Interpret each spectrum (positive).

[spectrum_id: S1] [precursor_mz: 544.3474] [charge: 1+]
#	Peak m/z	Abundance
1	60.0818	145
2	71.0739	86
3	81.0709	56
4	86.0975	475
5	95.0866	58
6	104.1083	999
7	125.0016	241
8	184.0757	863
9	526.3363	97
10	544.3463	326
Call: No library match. Tentative formulas, best first: C28H50NO9+ (86% of fragment height). Top candidate: [M+H]+ of C28H49NO9. If C28H50NO9+: peaks explained: 526.3363 C28H48NO8+, 184.0757 C12H10NO+, 104.1083 C5H14NO+, 95.0866 C7H11+, 86.0975 C5H12N+, 81.0709 C6H9+, 60.0818 C3H10N+. tR 7.4 min.

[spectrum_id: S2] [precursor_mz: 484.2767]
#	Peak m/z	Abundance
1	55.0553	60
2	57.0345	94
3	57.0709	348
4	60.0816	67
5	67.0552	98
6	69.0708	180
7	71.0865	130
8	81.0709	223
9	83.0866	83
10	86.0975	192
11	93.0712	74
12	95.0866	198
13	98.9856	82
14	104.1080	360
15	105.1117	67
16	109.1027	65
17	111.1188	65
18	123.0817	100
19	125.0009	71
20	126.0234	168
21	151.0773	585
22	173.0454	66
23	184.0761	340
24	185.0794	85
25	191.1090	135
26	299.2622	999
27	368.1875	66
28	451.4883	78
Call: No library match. No formula scored well. Fragments with one fitting formula: 123.0817 C8H11O+, 104.1080 C5H14NO+, 95.0866 C7H11+, 93.0712 C7H9+, 86.0975 C5H12N+, 83.0866 C6H11+, 81.0709 C6H9+, 71.0865 C5H11+, 69.0708 C5H9+, 67.0552 C5H7+, 60.0816 C3H10N+, 57.0709 C4H9+, 57.0345 C3H5O+, 55.0553 C4H7+. tR 7.4 min.

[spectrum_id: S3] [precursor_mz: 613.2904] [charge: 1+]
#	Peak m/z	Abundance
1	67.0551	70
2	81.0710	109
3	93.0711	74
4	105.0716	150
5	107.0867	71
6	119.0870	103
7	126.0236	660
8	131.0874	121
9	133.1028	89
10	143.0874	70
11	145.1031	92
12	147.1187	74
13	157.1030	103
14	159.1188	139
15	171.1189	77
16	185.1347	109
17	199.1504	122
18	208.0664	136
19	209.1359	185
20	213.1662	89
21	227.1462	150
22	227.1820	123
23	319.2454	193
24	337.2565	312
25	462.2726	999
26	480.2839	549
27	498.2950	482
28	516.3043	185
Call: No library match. No formula scored well. Fragments with one fitting formula: 107.0867 C8H11+, 93.0711 C7H9+, 81.0710 C6H9+, 67.0551 C5H7+. tR 7.4 min.

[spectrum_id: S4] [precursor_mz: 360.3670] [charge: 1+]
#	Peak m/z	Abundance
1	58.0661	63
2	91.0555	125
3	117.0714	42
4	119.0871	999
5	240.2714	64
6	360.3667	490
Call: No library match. No formula scored well. Fragments with one fitting formula: 91.0555 C7H7+, 58.0661 C3H8N+. tR 7.4 min.

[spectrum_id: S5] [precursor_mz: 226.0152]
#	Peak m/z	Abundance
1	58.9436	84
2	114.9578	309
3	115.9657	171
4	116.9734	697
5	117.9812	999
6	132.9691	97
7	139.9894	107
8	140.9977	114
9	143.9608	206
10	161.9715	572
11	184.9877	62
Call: Likely inorganic or metal-containing ion. Estimated probability 0.80. tR 7.4 min.

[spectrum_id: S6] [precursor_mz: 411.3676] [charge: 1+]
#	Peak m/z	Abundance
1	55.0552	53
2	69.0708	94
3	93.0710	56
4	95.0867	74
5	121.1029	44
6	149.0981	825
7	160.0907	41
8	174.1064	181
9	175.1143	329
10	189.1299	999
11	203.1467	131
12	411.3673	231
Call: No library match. No formula scored well. Fragments with one fitting formula: 95.0867 C7H11+, 93.0710 C7H9+, 69.0708 C5H9+, 55.0552 C4H7+. tR 7.4 min.

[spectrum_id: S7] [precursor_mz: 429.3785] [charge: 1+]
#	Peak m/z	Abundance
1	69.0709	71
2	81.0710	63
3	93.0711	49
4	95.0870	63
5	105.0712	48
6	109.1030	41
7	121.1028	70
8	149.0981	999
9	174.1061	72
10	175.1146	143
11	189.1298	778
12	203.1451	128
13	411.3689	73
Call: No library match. No formula scored well. Fragments with one fitting formula: 81.0710 C6H9+, 69.0709 C5H9+. tR 7.4 min.

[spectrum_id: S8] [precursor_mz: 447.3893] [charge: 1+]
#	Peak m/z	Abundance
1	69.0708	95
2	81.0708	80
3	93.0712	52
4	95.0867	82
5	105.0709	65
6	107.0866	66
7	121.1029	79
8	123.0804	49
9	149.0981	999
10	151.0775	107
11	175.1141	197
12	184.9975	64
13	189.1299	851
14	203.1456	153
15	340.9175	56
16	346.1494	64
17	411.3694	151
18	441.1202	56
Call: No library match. No formula scored well. Mass differences fit 2 H2O to 411.3694. Fragments with one fitting formula: 107.0866 C8H11+, 105.0709 C8H9+, 95.0867 C7H11+, 93.0712 C7H9+, 81.0708 C6H9+, 69.0708 C5H9+. tR 7.4 min.

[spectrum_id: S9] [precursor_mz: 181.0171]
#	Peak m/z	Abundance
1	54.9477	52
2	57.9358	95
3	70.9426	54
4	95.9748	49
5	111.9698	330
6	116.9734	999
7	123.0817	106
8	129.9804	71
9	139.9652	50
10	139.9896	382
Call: Likely inorganic or metal-containing ion. Estimated probability 0.80. tR 7.4 min.

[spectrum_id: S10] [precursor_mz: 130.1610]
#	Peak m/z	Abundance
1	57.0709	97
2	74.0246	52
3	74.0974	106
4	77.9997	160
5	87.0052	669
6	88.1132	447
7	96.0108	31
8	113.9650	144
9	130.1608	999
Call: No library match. No formula scored well. Mass differences fit C3H6 to 88.1132, C4H8 to 74.0974. Fragments with one fitting formula: 88.1132 C5H14N+, 74.0974 C4H12N+, 57.0709 C4H9+. tR 7.4 min.

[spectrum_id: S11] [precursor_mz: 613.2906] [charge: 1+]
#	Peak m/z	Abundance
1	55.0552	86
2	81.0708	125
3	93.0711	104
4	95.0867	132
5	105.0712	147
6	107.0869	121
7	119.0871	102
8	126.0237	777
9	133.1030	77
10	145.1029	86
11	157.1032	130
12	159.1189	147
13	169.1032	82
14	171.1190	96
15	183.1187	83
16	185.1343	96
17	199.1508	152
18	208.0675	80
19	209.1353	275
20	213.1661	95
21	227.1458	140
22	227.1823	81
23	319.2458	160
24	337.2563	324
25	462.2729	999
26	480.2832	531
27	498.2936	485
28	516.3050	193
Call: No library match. No formula scored well. Fragments with one fitting formula: 105.0712 C8H9+, 95.0867 C7H11+, 93.0711 C7H9+, 81.0708 C6H9+, 55.0552 C4H7+. tR 7.5 min.

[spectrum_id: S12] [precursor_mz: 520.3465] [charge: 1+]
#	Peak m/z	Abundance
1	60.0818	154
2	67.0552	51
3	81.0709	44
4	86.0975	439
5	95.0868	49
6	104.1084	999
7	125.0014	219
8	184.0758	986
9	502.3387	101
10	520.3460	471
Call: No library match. No formula scored well. Mass differences fit H2O to 502.3387. Fragments with one fitting formula: 104.1084 C5H14NO+, 86.0975 C5H12N+, 67.0552 C5H7+, 60.0818 C3H10N+. tR 7.5 min.

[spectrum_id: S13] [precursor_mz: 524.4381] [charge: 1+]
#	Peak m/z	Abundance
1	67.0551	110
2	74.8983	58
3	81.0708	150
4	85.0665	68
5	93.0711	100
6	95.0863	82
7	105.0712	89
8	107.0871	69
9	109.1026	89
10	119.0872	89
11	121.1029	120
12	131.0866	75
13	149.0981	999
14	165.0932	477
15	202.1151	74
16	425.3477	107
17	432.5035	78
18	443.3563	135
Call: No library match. No formula scored well. Fragments with one fitting formula: 131.0866 C10H11+, 105.0712 C8H9+, 95.0863 C7H11+, 93.0711 C7H9+, 81.0708 C6H9+, 67.0551 C5H7+. tR 7.5 min.

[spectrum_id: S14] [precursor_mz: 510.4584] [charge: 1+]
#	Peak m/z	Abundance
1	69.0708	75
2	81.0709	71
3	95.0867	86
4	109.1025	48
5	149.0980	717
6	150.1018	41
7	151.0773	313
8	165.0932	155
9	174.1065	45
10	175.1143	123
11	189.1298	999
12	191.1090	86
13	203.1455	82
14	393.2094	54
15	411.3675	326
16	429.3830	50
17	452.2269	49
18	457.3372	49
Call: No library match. No formula scored well. Fragments with one fitting formula: 95.0867 C7H11+, 81.0709 C6H9+, 69.0708 C5H9+. tR 7.5 min.

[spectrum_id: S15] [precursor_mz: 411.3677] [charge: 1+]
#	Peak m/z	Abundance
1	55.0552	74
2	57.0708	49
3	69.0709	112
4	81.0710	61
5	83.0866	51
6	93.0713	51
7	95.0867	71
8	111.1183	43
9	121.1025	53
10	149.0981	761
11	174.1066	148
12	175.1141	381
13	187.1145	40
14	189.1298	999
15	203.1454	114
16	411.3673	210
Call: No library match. No formula scored well. Fragments with one fitting formula: 121.1025 C9H13+, 95.0867 C7H11+, 83.0866 C6H11+, 81.0710 C6H9+, 69.0709 C5H9+, 55.0552 C4H7+. tR 7.5 min.

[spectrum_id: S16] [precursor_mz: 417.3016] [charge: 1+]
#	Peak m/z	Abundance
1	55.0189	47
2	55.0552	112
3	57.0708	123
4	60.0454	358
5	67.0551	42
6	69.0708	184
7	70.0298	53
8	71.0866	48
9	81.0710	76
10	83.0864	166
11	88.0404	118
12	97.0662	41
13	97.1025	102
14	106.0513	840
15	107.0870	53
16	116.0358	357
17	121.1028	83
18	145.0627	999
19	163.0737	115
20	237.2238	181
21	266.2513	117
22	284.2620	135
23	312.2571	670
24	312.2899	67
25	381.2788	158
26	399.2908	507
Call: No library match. No formula scored well. Mass differences fit H2O to 399.2908, 2 H2O to 381.2788. Fragments with one fitting formula: 97.1025 C7H13+, 88.0404 C3H6NO2+, 83.0864 C6H11+, 81.0710 C6H9+, 70.0298 C3H4NO+, 69.0708 C5H9+, 60.0454 C2H6NO+, 57.0708 C4H9+, 55.0552 C4H7+. tR 7.5 min.

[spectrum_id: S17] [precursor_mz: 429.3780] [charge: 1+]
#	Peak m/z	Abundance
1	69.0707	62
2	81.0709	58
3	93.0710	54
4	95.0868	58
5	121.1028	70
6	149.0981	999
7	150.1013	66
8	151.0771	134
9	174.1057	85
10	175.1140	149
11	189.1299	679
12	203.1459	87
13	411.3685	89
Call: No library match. No formula scored well. Fragments with one fitting formula: 95.0868 C7H11+, 93.0710 C7H9+, 81.0709 C6H9+, 69.0707 C5H9+. tR 7.5 min.

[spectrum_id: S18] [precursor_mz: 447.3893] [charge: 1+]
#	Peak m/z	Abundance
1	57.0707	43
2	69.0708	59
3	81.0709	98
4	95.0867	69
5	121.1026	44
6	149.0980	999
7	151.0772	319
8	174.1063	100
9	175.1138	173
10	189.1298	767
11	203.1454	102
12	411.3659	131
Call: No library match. No formula scored well. Mass differences fit 2 H2O to 411.3659. Fragments with one fitting formula: 95.0867 C7H11+, 81.0709 C6H9+, 69.0708 C5H9+. tR 7.5 min.

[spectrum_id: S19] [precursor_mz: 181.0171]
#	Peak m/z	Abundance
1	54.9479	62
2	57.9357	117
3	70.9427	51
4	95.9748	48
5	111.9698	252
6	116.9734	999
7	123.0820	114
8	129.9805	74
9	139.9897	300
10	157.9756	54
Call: Likely inorganic or metal-containing ion. Estimated probability 0.80. tR 7.5 min.

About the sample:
Organism or sample type: Mus musculus
MS platform: Q Exactive
Study: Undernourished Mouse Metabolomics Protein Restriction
